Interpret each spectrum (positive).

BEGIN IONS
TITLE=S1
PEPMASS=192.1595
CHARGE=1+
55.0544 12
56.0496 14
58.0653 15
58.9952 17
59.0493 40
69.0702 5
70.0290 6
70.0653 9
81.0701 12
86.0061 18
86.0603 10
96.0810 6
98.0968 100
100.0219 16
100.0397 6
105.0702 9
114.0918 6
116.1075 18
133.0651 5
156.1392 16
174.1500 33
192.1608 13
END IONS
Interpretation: Likely Triisopropanolamine, CC(O)CN(CC(C)O)CC(C)O (C9H21NO3, [M+H]+). Class: Organonitrogen compounds. Estimated probability 0.84. It comes off at 54 s.
Fragment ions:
55.0544 = C4H7+
56.0496 = C3H6N+
58.0653 = C3H8N+
59.0493 = C3H7O+
69.0702 = C5H9+
70.0290 = C3H4NO+
70.0653 = C4H8N+
81.0701 = C6H9+
86.0603 = C4H8NO+
96.0810 = C6H10N+
98.0968 = C6H12N+
105.0702 = C8H9+
114.0918 = C6H12NO+
116.1075 = C6H14NO+
156.1392 = C9H18NO+
192.1608 = precursor
Structure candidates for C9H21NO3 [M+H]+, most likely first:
84% Triisopropanolamine, CC(O)CN(CC(C)O)CC(C)O
16% something else

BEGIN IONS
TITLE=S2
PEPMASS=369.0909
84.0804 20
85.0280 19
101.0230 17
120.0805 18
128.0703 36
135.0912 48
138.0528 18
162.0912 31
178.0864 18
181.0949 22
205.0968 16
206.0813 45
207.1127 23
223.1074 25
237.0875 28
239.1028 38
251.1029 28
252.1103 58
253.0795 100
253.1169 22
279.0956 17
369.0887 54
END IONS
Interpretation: Formula candidates: C13H18N2NaO9+ 0.72. If right, neutral C13H18N2O9, [M+Na]+. Under C13H18N2NaO9+: assigned ions: 279.0956 C11H16N2NaO5+, 253.0795 C9H14N2NaO5+, 251.1029 C12H15N2O4+, 239.1028 C11H15N2O4+, 237.0875 C11H13N2O4+, 223.1074 C11H15N2O3+, 207.1127 C11H15N2O2+, 206.0813 C11H12NO3+, 205.0968 C11H13N2O2+, 181.0949 C7H14N2NaO2+, 178.0864 C10H12NO2+, 162.0912 C10H12NO+, 138.0528 C5H9NNaO2+, 135.0912 C8H11N2+, 128.0703 C6H10NO2+, 120.0805 C8H10N+, 101.0230 C4H5O3+, 85.0280 C4H5O2+, 84.0804 C5H10N+. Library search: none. It comes off at 55 s.

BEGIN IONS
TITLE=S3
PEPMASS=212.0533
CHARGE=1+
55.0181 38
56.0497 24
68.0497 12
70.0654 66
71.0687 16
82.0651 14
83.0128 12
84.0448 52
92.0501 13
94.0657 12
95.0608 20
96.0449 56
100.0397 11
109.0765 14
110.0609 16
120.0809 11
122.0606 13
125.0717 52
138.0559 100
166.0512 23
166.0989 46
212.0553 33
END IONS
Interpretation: [M+Na]+ of C7H11NO5; best candidate, uncertain: N-acetyl-dl-glutamic acid, CC(=O)NC(CCC(=O)O)C(=O)O. Another ion of the same compound would help confirm this. Estimated probability 0.66. It comes off at 56 s.
Fragment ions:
55.0181 = C3H3O+
56.0497 = C3H6N+
68.0497 = C4H6N+
70.0654 = C4H8N+
82.0651 = C5H8N+
83.0128 = C4H3O2+
84.0448 = C4H6NO+
92.0501 = C6H6N+
94.0657 = C6H8N+
96.0449 = C5H6NO+
100.0397 = C4H6NO2+
110.0609 = C6H8NO+
138.0559 = C7H8NO2+
212.0553 = precursor

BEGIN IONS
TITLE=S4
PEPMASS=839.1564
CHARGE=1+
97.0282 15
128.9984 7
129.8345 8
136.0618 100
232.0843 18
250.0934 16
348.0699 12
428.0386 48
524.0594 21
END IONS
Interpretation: Fragments with one fitting formula: 136.0618 C5H6N5+, 97.0282 C5H5O2+. Often a marker: 136.0618 (protonated adenine); isomers are possible. No confident formula. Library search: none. It comes off at 56 s.

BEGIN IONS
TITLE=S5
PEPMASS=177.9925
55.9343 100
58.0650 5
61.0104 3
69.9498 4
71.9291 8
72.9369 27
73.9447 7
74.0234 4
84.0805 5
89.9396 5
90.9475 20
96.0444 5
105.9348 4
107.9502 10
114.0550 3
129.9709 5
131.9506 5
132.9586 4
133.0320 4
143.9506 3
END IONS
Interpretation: Reads as inorganic or metal-containing ion. Estimated probability 0.80. It comes off at 58 s.

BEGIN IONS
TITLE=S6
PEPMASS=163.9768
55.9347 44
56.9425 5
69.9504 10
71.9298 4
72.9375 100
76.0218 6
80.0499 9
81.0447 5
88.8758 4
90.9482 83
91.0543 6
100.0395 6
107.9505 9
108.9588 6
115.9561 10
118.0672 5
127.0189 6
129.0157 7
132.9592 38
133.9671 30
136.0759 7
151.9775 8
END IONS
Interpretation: Reads as inorganic or metal-containing ion. Estimated probability 0.80. It comes off at 59 s.

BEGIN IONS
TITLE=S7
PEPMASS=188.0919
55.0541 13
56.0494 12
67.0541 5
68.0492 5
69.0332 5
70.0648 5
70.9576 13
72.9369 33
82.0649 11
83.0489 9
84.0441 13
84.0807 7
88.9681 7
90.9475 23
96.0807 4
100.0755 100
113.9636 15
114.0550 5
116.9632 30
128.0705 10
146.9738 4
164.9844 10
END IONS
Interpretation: Likely formula C8H13NO4 ([M+H]+, ion C8H14NO4+). A better scan would help confirm this. Estimated probability 0.78. It comes off at 63 s.
Fragment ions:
55.0541 = C4H7+
56.0494 = C3H6N+
67.0541 = C5H7+
68.0492 = C4H6N+
69.0332 = C4H5O+
70.0648 = C4H8N+
82.0649 = C5H8N+
83.0489 = C5H7O+
84.0441 = C4H6NO+
84.0807 = C5H10N+
96.0807 = C6H10N+
100.0755 = C5H10NO+
114.0550 = C5H8NO2+
128.0705 = C6H10NO2+
Structure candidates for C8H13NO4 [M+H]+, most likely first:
16% 6-acetamido-2-oxohexanoic acid, CC(=O)NCCCCC(=O)C(=O)O
84% something else

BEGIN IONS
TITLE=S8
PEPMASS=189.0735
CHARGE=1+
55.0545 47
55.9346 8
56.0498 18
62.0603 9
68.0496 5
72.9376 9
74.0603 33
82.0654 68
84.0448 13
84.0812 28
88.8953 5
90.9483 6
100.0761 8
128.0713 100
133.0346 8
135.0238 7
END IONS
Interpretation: Fragments with one fitting formula: 84.0812 C5H10N+, 84.0448 C4H6NO+, 82.0654 C5H8N+, 56.0498 C3H6N+. Often a marker: 84.0812 (lysine or pipecolate immonium); isomers are possible. No confident formula. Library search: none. It comes off at 63 s.

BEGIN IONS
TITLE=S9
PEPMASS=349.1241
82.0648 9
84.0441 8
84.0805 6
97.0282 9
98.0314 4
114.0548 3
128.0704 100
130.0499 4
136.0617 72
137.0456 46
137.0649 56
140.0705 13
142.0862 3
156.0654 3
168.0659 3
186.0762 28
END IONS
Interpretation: Ion formula C13H21N2O9+; adduct and structure open. A better scan would help confirm this. It comes off at 65 s.

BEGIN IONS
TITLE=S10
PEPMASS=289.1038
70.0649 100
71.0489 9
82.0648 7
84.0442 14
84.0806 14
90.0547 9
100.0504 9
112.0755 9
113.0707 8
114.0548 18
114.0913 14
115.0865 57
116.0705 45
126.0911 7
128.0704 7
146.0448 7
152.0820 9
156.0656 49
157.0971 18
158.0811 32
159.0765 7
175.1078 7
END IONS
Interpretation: Formula candidates: C11H17N2O7+ 0.59. If right, neutral C11H16N2O7, [M+H]+. Under C11H17N2O7+: peaks explained: 175.1078 C7H15N2O3+, 159.0765 C6H11N2O3+, 158.0811 C7H12NO3+, 157.0971 C7H13N2O2+, 156.0656 C7H10NO3+, 146.0448 C5H8NO4+, 128.0704 C6H10NO2+, 126.0911 C7H12NO+, 116.0705 C5H10NO2+, 115.0865 C5H11N2O+, 114.0913 C6H12NO+, 114.0548 C5H8NO2+, 113.0707 C5H9N2O+, 112.0755 C6H10NO+, 90.0547 C3H8NO2+, 84.0806 C5H10N+, 84.0442 C4H6NO+, 82.0648 C5H8N+, 71.0489 C4H7O+, 70.0649 C4H8N+. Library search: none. It comes off at 65 s.

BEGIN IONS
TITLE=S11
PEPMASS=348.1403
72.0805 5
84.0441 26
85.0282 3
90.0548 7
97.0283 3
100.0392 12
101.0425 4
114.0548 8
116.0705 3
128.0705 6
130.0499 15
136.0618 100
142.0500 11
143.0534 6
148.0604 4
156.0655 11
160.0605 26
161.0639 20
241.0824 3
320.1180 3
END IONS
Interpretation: Best ion formula, uncertain: C13H22N3O8+. It comes off at 66 s.

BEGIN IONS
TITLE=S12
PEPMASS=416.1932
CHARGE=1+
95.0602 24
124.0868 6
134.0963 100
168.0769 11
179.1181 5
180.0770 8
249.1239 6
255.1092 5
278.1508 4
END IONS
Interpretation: Best ion formula, uncertain: C20H26N5O5+. Estimated probability 0.68. It comes off at 68 s.
Fragment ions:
95.0602 = C5H7N2+
124.0868 = C6H10N3+
134.0963 = C9H12N+
168.0769 = C7H10N3O2+
179.1181 = C10H15N2O+
180.0770 = C8H10N3O2+
249.1239 = C13H17N2O3+
255.1092 = C10H15N4O4+

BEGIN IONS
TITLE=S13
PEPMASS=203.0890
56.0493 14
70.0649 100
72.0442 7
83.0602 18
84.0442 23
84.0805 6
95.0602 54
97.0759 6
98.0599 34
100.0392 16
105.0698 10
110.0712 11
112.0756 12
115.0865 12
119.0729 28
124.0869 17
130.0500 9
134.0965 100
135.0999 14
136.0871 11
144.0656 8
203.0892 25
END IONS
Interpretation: Fragments with one fitting formula: 144.0656 C6H10NO3+, 136.0871 C7H10N3+, 130.0500 C5H8NO3+, 124.0869 C6H10N3+, 112.0756 C6H10NO+, 110.0712 C5H8N3+, 105.0698 C8H9+, 98.0599 C5H8NO+, 97.0759 C5H9N2+, 95.0602 C5H7N2+, 84.0805 C5H10N+, 84.0442 C4H6NO+, 83.0602 C4H7N2+, 72.0442 C3H6NO+, 70.0649 C4H8N+, 56.0493 C3H6N+. Often a marker: 84.0442 (glutamate or glutamine fragment), 70.0649 (proline immonium); isomers are possible. No confident formula. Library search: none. It comes off at 69 s.

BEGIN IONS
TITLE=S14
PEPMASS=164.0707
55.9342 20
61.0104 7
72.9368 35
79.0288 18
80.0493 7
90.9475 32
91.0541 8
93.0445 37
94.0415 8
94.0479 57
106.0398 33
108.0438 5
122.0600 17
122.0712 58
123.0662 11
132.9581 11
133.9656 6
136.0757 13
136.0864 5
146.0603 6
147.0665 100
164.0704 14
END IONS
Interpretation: Best ion formula, uncertain: C9H10NO2+. It comes off at 70 s.

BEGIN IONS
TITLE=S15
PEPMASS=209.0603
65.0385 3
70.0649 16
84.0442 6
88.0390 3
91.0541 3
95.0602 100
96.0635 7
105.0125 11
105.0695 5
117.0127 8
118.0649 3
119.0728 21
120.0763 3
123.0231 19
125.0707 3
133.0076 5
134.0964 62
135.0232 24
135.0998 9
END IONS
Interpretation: Fragments with one fitting formula: 134.0964 C9H12N+, 95.0602 C5H7N2+, 84.0442 C4H6NO+, 70.0649 C4H8N+. Often a marker: 70.0649 (proline immonium); isomers are possible. No confident formula. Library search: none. It comes off at 70 s.

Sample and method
Species: Amycolatopsis japonicum
Instrument: Orbitrap ID-X
Study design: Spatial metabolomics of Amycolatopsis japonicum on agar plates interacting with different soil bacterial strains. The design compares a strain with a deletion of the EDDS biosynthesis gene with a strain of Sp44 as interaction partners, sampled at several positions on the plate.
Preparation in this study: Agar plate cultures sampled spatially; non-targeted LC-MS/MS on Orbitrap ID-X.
Setting: agar plate
Study: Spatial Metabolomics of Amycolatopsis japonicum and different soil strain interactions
